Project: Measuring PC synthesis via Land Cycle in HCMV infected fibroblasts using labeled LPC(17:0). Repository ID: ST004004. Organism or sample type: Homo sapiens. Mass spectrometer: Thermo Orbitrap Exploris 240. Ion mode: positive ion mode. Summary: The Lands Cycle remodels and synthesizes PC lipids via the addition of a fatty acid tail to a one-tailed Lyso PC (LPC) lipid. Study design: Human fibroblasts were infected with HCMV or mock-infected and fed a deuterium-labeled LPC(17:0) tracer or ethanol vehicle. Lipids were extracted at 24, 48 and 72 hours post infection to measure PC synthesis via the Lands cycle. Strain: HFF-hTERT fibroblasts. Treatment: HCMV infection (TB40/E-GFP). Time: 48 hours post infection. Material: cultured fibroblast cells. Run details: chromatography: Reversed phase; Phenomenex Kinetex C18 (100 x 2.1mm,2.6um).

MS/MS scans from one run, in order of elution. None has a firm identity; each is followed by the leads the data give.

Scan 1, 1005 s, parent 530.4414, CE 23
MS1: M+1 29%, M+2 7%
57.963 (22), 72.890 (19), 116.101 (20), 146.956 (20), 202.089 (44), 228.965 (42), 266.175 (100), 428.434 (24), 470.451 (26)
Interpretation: Tentative composition C30H60NO6+. A better scan would help confirm this. Much of the strong signal is not assigned to this ion.

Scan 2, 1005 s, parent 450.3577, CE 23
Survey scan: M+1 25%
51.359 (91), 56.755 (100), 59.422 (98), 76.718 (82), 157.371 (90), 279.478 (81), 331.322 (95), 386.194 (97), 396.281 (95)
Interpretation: Tentative composition C27H48NO4+. Much of the strong signal is not assigned to this ion.

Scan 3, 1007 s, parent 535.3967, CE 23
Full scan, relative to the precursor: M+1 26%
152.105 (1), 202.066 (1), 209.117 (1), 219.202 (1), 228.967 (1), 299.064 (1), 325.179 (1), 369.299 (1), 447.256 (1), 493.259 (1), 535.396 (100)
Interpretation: Tentative composition C30H56NaO6+. Another ion of the same compound would help confirm this.

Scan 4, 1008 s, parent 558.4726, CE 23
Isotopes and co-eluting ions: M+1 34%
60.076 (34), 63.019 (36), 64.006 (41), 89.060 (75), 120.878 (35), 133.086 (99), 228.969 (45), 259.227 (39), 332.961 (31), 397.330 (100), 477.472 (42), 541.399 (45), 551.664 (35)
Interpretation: Tentative composition C32H64NO6+.

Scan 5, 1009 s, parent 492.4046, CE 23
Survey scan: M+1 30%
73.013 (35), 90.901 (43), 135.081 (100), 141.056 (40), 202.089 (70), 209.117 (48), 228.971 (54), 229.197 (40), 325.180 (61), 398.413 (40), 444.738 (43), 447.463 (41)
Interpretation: Tentative composition C30H54NO4+. A better scan would help confirm this.

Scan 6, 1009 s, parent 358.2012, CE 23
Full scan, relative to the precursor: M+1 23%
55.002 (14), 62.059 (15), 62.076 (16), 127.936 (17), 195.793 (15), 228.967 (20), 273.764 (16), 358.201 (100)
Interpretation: Tentative composition C21H28NO4+. A better scan would help confirm this.

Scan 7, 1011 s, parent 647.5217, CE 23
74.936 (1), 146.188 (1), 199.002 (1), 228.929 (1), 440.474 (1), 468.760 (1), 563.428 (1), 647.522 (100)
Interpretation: Tentative composition C38H72NaO6+. Another ion of the same compound would help confirm this. The spectrum may be mixed.

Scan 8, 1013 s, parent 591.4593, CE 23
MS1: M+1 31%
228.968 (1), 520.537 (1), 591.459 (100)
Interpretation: Ion formula C34H64NaO6+; adduct and structure open. Another ion of the same compound would help confirm this.

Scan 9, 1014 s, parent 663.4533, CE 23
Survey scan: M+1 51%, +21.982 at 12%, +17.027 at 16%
380.353 (10), 381.355 (8), 495.265 (25, C30H40O4P+), 551.328 (81, C34H48O4P+), 607.390 (100, C38H56O4P+), 663.452 (35, precursor)
Interpretation: [M+H]+ of C42H63O4P, probably Tris(2,4-di-tert-butylphenyl)phosphate, CC(C)(C)c1ccc(OP(=O)(Oc2ccc(C(C)(C)C)cc2C(C)(C)C)Oc2ccc(C(C)(C)C)cc2C(C)(C)C)c(C(C)(C)C)c1. Estimated probability 0.78.
Chance of each structure for C42H63O4P [M+H]+: Tris(2,4-di-tert-butylphenyl)phosphate, CC(C)(C)c1ccc(OP(=O)(Oc2ccc(C(C)(C)C)cc2C(C)(C)C)Oc2ccc(C(C)(C)C)cc2C(C)(C)C)c(C(C)(C)C)c1, p=0.78; other, p=0.22

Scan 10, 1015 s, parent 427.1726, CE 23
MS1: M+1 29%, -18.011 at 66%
51.985 (1), 57.070 (2, C4H9+), 71.086 (2, C5H11+), 81.070 (3, C6H9+), 84.890 (1), 155.143 (2, C10H19O+), 202.078 (7, C16H10+•), 206.171 (1), 265.802 (1), 300.913 (1), 427.173 (100, precursor)
Interpretation: Tentative composition C22H28NaO7+. Another ion of the same compound would help confirm this. Estimated probability 0.64.

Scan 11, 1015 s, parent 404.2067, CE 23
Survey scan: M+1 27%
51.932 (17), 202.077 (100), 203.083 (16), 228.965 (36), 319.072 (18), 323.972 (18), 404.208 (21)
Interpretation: Tentative composition C22H30NO6+. A better scan would help confirm this.

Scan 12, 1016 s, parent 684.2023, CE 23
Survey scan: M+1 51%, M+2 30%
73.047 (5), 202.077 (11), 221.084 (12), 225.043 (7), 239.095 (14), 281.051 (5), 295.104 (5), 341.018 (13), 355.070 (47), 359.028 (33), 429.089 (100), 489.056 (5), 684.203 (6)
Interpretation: Likely siloxane background ion. Estimated probability 0.95.

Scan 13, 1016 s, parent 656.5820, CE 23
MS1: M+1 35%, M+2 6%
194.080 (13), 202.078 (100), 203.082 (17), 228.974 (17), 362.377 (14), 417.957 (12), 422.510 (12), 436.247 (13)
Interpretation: Tentative composition C39H78NO6+. A better scan would help confirm this.

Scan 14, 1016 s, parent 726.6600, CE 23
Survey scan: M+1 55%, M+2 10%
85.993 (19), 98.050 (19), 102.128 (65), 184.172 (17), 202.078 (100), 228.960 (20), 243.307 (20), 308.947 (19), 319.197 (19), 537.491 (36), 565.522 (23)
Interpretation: Tentative composition C44H88NO6+. A better scan would help confirm this.

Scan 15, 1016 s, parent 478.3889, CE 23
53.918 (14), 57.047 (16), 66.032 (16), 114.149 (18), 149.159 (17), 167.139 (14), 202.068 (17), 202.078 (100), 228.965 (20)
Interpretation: Tentative composition C29H52NO4+. A better scan would help confirm this. Much of the strong signal is not assigned to this ion. The spectrum may be mixed.

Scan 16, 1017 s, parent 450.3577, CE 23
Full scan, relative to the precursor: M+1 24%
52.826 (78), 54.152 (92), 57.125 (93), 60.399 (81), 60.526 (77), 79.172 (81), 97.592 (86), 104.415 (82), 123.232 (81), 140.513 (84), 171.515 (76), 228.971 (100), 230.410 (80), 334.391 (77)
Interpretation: Tentative composition C27H48NO4+. Much of the strong signal is not assigned to this ion.

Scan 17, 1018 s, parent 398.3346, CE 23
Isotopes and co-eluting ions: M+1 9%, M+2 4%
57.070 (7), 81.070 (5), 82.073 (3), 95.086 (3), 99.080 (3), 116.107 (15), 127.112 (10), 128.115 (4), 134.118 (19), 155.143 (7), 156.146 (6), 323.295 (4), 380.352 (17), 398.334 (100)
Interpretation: Ion formula C24H45O4+; adduct and structure open. The selected precursor is its M+1 isotope peak.

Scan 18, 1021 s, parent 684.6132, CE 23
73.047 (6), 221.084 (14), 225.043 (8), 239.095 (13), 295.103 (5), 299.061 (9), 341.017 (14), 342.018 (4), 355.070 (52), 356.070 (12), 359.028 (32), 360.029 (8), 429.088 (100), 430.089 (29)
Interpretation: Likely siloxane background ion. Estimated probability 0.95. The spectrum may be mixed.

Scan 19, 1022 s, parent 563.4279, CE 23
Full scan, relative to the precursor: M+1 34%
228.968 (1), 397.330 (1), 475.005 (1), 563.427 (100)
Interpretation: Tentative composition C32H60NaO6+.

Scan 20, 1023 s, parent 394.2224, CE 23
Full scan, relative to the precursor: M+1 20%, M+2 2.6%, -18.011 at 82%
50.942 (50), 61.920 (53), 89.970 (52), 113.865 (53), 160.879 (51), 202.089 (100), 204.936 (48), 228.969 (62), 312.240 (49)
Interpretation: Tentative composition C21H32NO6+. A better scan would help confirm this. Much of the strong signal is not assigned to this ion.

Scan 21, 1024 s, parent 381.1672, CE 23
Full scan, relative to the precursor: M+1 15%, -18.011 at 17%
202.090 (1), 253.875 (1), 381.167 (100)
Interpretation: Tentative composition C21H26NaO5+. Another ion of the same compound would help confirm this.

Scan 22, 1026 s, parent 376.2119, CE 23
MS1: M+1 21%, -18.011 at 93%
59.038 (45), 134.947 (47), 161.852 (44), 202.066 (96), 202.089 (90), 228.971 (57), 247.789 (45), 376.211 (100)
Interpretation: Tentative composition C21H30NO5+. A better scan would help confirm this. Much of the strong signal is not assigned to this ion.

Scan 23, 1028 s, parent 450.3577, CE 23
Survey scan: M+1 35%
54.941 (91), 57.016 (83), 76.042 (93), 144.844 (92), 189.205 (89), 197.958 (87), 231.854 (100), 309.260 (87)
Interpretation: Tentative composition C27H48NO4+. Much of the strong signal is not assigned to this ion.

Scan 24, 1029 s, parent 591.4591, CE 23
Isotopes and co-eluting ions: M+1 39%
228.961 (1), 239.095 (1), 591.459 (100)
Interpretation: Tentative composition C34H64NaO6+. A better scan would help confirm this.

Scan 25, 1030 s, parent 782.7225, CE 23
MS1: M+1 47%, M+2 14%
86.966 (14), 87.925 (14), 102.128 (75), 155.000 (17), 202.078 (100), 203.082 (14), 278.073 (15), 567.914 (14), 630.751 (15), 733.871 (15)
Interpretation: Tentative composition C48H96NO6+.

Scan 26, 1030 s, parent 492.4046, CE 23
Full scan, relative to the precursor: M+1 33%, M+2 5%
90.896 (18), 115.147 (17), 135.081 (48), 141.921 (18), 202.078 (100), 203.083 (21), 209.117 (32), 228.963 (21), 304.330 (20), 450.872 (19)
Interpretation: Tentative composition C30H54NO4+. A better scan would help confirm this.

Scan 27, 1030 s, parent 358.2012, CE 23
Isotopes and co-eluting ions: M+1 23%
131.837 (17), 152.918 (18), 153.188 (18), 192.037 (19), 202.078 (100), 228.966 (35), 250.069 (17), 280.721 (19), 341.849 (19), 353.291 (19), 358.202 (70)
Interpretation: Tentative composition C21H28NO4+. A better scan would help confirm this.

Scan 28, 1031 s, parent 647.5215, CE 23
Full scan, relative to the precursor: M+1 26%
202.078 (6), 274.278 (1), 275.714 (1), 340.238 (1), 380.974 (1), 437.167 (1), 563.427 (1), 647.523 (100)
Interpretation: Ion formula C38H72NaO6+; adduct and structure open. Another ion of the same compound would help confirm this.

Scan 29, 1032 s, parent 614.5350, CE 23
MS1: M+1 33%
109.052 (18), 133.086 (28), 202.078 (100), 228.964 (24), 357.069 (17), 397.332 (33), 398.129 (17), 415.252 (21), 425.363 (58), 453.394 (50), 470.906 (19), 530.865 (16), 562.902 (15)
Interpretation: Ion formula C36H72NO6+; adduct and structure open.
